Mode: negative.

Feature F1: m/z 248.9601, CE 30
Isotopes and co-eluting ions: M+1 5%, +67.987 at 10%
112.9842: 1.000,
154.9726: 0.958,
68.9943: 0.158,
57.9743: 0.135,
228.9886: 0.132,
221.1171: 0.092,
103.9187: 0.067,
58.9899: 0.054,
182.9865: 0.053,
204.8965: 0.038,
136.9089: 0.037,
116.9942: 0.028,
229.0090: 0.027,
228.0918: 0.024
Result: Reads as inorganic or metal-containing ion. Observed at 15.3 min.

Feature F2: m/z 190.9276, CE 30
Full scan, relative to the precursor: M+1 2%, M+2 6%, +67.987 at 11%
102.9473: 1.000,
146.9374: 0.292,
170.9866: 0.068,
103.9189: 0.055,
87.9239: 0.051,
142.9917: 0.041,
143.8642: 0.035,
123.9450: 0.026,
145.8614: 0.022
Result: Reads as inorganic or metal-containing ion. Observed at 15.3 min.

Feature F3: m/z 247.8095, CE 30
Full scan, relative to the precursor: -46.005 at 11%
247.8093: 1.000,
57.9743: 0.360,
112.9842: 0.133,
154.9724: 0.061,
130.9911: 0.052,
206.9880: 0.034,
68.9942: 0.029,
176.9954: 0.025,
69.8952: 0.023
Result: Reads as inorganic or metal-containing ion. Observed at 15.4 min.

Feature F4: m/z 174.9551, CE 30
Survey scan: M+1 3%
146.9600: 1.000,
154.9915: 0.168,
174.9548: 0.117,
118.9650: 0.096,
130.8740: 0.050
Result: Reads as calcium adduct ion (CaC3H3O6-). Observed at 15.4 min.

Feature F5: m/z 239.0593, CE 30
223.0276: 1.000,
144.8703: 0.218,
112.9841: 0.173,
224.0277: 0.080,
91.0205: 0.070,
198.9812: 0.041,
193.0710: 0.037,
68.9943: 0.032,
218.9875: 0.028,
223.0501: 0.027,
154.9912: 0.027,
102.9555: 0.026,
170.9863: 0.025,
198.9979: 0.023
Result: Candidate ion formulas, none certain: C8H15O6S- 0.16. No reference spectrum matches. The spectrum may be mixed. Observed at 15.5 min.

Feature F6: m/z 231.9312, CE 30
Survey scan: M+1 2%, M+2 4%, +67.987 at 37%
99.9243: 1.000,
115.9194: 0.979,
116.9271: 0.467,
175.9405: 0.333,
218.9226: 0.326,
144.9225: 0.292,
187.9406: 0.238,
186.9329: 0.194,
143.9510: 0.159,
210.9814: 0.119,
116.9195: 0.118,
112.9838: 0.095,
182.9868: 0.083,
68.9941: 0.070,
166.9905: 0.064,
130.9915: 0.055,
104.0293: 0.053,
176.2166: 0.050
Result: Reads as inorganic or metal-containing ion. Observed at 15.5 min.

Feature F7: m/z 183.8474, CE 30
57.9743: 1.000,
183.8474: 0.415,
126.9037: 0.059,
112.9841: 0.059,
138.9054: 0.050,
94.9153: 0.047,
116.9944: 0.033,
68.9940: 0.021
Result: Reads as inorganic or metal-containing ion. Observed at 15.6 min.

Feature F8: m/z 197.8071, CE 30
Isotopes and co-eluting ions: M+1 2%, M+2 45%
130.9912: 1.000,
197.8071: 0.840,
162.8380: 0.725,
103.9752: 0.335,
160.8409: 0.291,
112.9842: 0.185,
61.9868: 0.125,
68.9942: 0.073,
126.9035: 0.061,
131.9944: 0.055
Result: Reads as inorganic or metal-containing ion. Observed at 15.6 min.

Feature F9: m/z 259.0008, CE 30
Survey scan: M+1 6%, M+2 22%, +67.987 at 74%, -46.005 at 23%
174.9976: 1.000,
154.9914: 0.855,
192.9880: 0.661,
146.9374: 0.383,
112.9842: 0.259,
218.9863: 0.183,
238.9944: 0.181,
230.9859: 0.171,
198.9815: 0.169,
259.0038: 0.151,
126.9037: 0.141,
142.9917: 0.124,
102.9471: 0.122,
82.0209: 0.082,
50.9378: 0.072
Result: Reads as copper adduct ion (CuC6H11N3O3Na-). Observed at 15.8 min.

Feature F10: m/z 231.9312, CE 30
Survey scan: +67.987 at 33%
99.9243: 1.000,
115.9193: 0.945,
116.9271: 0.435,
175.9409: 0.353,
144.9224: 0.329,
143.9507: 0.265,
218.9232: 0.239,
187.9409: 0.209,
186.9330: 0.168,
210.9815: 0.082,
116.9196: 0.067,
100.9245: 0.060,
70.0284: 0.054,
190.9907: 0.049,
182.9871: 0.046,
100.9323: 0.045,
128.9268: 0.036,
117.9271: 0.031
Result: Reads as inorganic or metal-containing ion. Observed at 15.9 min.

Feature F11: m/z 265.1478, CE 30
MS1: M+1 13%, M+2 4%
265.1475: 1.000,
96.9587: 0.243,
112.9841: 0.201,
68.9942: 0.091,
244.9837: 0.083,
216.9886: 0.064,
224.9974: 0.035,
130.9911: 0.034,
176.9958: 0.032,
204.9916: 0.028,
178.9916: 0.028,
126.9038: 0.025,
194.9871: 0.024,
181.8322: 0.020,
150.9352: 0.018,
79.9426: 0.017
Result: Ion formula C12H25O4S-; adduct and structure open. Observed at 15.9 min.

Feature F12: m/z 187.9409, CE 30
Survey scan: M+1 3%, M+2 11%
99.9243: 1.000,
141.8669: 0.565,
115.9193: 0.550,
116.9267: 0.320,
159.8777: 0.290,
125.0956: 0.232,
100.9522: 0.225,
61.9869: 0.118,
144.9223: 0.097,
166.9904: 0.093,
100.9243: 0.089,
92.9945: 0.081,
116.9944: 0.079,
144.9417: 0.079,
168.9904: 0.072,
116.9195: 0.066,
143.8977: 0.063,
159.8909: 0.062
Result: Reads as inorganic or metal-containing ion. Observed at 16.0 min.

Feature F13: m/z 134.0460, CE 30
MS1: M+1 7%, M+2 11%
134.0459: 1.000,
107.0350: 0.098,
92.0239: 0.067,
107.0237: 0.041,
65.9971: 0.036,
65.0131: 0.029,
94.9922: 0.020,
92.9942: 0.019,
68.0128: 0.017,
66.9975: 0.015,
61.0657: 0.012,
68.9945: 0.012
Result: Losses from the precursor: HCN to 107.0350. Low-mass fragments fit 107.0350 C3H7O4-. No confident formula. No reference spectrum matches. Observed at 16.0 min.

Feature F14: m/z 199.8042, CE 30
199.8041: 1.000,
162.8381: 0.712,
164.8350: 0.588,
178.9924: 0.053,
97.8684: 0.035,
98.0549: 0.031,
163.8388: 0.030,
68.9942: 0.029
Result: Reads as inorganic or metal-containing ion. This scan alone may not settle the call. Observed at 16.3 min.

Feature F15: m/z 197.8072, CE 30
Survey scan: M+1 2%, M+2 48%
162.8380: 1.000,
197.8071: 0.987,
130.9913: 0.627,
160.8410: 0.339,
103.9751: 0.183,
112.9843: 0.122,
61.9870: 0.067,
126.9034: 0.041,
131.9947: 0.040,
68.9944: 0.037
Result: Reads as inorganic or metal-containing ion. Observed at 16.4 min.

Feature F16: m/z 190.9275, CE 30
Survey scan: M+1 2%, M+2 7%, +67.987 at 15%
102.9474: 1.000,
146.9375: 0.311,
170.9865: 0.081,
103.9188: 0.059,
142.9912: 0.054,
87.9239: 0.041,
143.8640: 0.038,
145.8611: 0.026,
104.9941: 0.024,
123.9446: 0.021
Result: Reads as inorganic or metal-containing ion. Observed at 16.4 min.

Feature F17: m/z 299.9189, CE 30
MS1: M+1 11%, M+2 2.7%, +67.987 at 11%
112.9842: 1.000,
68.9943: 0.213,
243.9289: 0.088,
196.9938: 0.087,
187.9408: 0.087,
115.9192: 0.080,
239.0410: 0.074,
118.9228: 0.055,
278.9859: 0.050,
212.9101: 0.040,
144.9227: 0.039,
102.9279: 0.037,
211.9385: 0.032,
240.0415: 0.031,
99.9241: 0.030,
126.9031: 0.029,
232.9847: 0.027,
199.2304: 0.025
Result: Reads as inorganic or metal-containing ion. Observed at 16.5 min.

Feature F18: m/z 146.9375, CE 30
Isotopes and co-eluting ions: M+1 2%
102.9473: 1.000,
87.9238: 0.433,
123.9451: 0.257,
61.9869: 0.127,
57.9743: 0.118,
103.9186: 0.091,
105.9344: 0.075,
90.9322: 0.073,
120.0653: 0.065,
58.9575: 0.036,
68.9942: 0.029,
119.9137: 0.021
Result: Reads as inorganic or metal-containing ion. Observed at 16.5 min.

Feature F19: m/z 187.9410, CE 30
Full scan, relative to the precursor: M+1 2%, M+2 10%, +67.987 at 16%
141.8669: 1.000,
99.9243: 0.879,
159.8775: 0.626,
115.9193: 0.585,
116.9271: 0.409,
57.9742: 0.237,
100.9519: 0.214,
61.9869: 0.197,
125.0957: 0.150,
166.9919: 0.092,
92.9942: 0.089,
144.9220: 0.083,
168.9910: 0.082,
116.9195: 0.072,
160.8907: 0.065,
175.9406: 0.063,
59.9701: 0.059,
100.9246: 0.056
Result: Reads as inorganic or metal-containing ion. Observed at 16.5 min.

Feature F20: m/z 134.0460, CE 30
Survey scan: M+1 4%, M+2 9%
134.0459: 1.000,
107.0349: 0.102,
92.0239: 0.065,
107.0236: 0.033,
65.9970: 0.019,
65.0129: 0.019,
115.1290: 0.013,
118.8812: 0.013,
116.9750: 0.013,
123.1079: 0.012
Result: Losses from the precursor: HCN to 107.0349. Low-mass fragments fit 107.0349 C3H7O4-. No confident formula. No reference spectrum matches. Observed at 16.6 min.

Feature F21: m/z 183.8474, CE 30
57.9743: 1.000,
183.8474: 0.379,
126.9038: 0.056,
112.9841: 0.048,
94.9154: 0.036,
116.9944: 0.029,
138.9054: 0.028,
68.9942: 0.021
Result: Reads as inorganic or metal-containing ion. Observed at 16.7 min.

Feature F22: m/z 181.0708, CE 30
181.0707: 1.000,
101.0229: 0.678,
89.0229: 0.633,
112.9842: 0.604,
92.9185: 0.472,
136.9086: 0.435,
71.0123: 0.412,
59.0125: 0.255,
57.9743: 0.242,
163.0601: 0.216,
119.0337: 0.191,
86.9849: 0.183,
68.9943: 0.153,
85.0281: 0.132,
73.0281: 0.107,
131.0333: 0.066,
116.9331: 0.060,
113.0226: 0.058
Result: Ion formula C6H13O6-; adduct and structure open. The spectrum may be mixed. Observed at 16.8 min.

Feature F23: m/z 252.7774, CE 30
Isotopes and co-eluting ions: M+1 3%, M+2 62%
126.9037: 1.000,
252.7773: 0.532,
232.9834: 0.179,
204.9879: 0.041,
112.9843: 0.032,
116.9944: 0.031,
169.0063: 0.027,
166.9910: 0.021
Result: Reads as inorganic or metal-containing ion. Observed at 16.8 min.

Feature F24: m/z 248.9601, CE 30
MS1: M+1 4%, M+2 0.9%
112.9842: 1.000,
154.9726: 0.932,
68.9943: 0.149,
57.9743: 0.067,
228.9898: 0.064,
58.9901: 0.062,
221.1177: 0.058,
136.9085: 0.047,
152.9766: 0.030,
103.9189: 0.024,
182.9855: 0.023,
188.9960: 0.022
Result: Reads as inorganic or metal-containing ion. Observed at 16.8 min.

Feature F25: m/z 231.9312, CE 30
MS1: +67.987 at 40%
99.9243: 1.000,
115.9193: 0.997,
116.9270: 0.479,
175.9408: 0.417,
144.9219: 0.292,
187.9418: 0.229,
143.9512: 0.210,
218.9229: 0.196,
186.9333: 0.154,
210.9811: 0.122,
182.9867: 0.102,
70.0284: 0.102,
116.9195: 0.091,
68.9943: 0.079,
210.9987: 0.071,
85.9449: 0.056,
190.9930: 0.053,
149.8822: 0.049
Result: Reads as inorganic or metal-containing ion. Observed at 17.1 min.

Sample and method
Sample origin: Homo sapiens
MS platform: Thermo LTQ XL
Run details: method: reversed phase C18 UPLC, LTQ XL; material: lung tissue; chromatography: Reversed phase; ACQUITY UPLC BEH C18 (50 x 2.1mm,1.7um)
Project: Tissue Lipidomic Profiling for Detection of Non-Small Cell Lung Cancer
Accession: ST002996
